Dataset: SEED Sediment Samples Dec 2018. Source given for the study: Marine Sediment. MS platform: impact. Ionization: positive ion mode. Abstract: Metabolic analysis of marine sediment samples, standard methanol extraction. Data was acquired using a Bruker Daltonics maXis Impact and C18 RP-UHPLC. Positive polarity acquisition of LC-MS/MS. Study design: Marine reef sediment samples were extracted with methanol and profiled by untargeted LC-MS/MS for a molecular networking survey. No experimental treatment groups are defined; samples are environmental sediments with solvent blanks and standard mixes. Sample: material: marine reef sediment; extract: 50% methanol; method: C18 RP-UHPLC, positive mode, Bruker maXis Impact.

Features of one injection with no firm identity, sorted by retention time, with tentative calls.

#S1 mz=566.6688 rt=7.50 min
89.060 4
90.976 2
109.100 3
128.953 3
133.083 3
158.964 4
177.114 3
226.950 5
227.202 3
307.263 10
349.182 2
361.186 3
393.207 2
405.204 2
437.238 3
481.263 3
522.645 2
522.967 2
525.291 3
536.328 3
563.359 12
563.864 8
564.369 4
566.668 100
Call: Reads as inorganic or metal-containing ion. A better scan would help confirm this.

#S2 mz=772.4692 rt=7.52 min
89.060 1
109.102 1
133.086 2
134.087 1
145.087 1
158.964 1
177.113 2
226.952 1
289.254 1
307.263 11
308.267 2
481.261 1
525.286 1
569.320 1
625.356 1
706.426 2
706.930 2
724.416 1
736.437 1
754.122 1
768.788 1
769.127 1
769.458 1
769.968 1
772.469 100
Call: Small ions: 133.086 C6H13O3+, 89.060 C4H9O2+. Commonly read as 133.086 (polyethylene glycol unit), though other structures fit.

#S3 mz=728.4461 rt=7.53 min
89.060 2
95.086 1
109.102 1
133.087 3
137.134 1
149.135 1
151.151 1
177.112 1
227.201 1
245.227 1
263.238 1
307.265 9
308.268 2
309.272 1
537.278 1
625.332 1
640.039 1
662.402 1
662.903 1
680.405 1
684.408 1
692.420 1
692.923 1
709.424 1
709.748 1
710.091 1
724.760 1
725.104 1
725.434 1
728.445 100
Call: Small ions: 133.087 C6H13O3+, 95.086 C7H11+, 89.060 C4H9O2+. Commonly read as 133.087 (polyethylene glycol unit), 89.060 (polyethylene glycol unit), though other structures fit.

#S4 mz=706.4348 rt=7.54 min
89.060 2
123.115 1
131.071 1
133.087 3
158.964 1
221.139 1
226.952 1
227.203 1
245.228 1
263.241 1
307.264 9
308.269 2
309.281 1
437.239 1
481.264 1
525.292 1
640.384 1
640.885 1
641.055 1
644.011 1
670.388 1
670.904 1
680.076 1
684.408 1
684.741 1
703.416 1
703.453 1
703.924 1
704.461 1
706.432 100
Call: Small ions: 131.071 C6H11O3+, 89.060 C4H9O2+. Commonly read as 89.060 (polyethylene glycol unit), though other structures fit.

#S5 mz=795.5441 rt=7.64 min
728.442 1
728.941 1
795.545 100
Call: Ion formula probably C39H80NaO14+. This ion alone may not settle the call.

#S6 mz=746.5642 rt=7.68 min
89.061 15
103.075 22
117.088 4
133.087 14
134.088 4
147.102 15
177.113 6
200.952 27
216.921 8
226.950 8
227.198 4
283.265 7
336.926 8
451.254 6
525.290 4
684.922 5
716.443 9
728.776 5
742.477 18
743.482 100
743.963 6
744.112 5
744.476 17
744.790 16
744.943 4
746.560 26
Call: Ion formula probably C37H80NO13+. A better scan would help confirm this.

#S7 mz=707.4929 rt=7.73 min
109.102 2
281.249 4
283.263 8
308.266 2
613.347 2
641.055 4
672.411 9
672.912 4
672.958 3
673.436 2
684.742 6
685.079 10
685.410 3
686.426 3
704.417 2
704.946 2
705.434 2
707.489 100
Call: Ion formula probably C35H72NaO12+. This ion alone may not settle the call.

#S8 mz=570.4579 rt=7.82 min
81.070 17 C6H9+
89.059 31 C4H9O2+
95.086 25 C7H11+
107.084 9
109.101 9 C8H13+
121.101 14 C9H13+
123.117 23 C9H15+
133.086 36 C6H13O3+
137.133 8 C10H17+
144.076 10
147.100 8
149.132 9 C11H17+
163.147 9
177.112 12 C8H17O4+
289.254 9 C20H33O+
307.263 100 C20H35O2+
308.268 27
309.280 16 C20H37O2+
349.184 13
393.215 13
437.242 10
481.258 9
537.333 8
552.664 8
567.339 58
567.675 50
567.847 10
568.010 31
568.347 18
Call: Ion formula probably C29H64NO9+. The call may need more than this one scan.
